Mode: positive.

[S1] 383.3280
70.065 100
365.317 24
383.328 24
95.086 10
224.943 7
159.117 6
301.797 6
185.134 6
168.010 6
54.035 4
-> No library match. Tentative formulas, best first: C22H43N2O3+ (score 0.70, explains 63%). Top candidate: [M+H]+ of C22H42N2O3. Assuming C22H43N2O3+: fragment formulas: 365.317 C22H41N2O2+, 159.117 C12H15+, 95.086 C7H11+, 70.065 C4H8N+. Precursor loses H2O to 365.317. Elutes at 6.6 min.

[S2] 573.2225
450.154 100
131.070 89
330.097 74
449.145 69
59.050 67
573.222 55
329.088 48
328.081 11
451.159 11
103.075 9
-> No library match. Tentative formulas, best first: C32H33N2O8+ (score 0.15, explains 77%). Low-mass fragments fit 131.070 C6H11O3+, 103.075 C5H11O2+, 59.050 C3H7O+. Elutes at 4.9 min.

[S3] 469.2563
297.242 100 C18H33O3+
298.246 11
69.070 9 C5H9+
95.085 8 C7H11+
83.086 8 C6H11+
415.321 7
-> A weak lead: LPG 15:1, C21H41O9P, [M+H]+. Confidence 0.52. Elutes at 5.8 min.

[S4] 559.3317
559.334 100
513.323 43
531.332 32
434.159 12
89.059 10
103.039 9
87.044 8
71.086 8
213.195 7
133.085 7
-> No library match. No confident formula. Low-mass fragments fit 103.039 C4H7O3+, 89.059 C4H9O2+, 87.044 C4H7O2+, 71.086 C5H11+. Commonly read as 89.059 (polyethylene glycol unit), though other structures fit. Elutes at 6.7 min.

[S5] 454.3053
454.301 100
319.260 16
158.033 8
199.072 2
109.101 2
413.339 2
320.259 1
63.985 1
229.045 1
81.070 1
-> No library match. No confident formula. Low-mass fragments fit 109.101 C8H13+, 81.070 C6H9+. Elutes at 7.8 min.

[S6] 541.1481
183.029 100 C8H7O5+
269.080 82 C16H13O4+
165.018 66 C8H5O4+
285.075 64 C16H13O5+
286.078 8
505.314 4
173.838 4
121.972 4
-> Likely formula C31H24O9 ([M+H]+, ion C31H25O9+). Confidence 0.85. Elutes at 6.1 min.

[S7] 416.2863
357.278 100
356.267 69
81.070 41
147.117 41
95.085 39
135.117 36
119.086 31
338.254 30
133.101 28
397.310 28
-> Likely ChenoDeoxyCholic acid, CC(CCC(=O)O)C1CCC2C3C(O)CC4CC(O)CCC4(C)C3CCC12C or a close isomer (C24H40O4, [M+Na]+). Class: Steroids and steroid derivatives. The selected precursor is its M+1 isotope peak. Confidence 0.74. Elutes at 5.7 min.

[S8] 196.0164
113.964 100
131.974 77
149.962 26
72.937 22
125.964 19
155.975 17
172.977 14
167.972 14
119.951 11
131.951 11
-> Likely inorganic or metal-containing ion. Confidence 0.80. Elutes at 7.1 min.

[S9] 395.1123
107.049 100 C7H7O+
183.029 93 C8H7O5+
301.070 90 C16H13O6+ (loss of C6H6O)
165.018 49 C8H5O4+
139.039 47 C7H7O3+
179.034 20 C9H7O4+
153.019 20 C7H5O4+
289.071 19 C15H13O6+
283.168 17
243.065 16 C14H11O4+
-> Likely formula C22H18O7 ([M+H]+, ion C22H19O7+). Class: Diarylheptanoids. Confidence 0.98. Elutes at 4.6 min.
Structure candidates for C22H18O7 [M+H]+, most likely first: O=C1c2c(O)cc(O)c(Cc3ccccc3O)c2OC(c2ccc(O)cc2)C1O (in silico) (11%); Gericudranin E, O=C1c2c(cc(O)c(Cc3ccc(O)cc3)c2O)OC(c2ccc(O)cc2)C1O (4%); O=C1c2c(cc(O)c(Cc3ccccc3O)c2O)OC(c2ccc(O)cc2)C1O (in silico) (3%); not listed (82%)

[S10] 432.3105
355.264 100 C24H35O2+ (loss of C2H7NO2)
337.252 51 C24H33O+ (loss of C2H9NO3)
373.273 37 C24H37O3+ (loss of C2H5NO)
159.117 27 C12H15+
95.085 25 C7H11+
391.284 24 C24H39O4+ (loss of C2H3N)
81.070 24 C6H9+
121.101 21 C9H13+
109.101 19 C8H13+
145.101 18 C11H13+
-> Best ion formula, uncertain: C26H42NO4+. Another ion of the same compound would help confirm this. Confidence 0.73. Elutes at 5.3 min.

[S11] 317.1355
317.136 100 C16H22NaO5+ (precursor)
271.205 71
253.195 54
299.124 52
121.101 31 C9H13+
197.133 30 C15H17+
215.143 28 C15H19O+
299.200 27
109.101 27 C8H13+
147.117 26 C11H15+
-> Likely formula C16H22O5 ([M+Na]+, ion C16H22NaO5+). Confidence 0.77. Elutes at 4.1 min.

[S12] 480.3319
417.300 100 C26H41O4+ (loss of CH5NO2)
305.174 72 C18H25O4+
409.311 56
149.096 49 C10H13O+
253.195 48 C19H25+
259.170 46 C17H23O2+
371.294 40 C25H39O2+
189.127 27 C13H17O+
95.085 23 C7H11+
109.101 23 C8H13+
-> Best ion formula, uncertain: C27H46NO6+. Confidence 0.57. Elutes at 5.8 min.

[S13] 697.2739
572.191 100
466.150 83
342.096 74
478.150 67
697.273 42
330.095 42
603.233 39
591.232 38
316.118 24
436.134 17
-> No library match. No confident formula. Elutes at 5.4 min.

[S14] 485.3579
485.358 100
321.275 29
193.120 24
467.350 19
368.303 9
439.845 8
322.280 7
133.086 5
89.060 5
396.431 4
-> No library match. No confident formula. Low-mass fragments fit 133.086 C6H13O3+, 89.060 C4H9O2+. Commonly read as 133.086 (polyethylene glycol unit), 89.060 (polyethylene glycol unit), though other structures fit. Elutes at 7.8 min.

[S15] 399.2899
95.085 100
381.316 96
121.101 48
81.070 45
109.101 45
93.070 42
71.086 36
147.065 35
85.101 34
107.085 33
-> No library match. No confident formula. Low-mass fragments fit 121.101 C9H13+, 109.101 C8H13+, 107.085 C8H11+, 95.085 C7H11+, 93.070 C7H9+, 85.101 C6H13+, 81.070 C6H9+, 71.086 C5H11+. Elutes at 5.8 min.

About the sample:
Organism or sample type: Rattus norvegicus
Instrument: maXis
Method: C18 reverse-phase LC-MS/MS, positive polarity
Material: feces
Project: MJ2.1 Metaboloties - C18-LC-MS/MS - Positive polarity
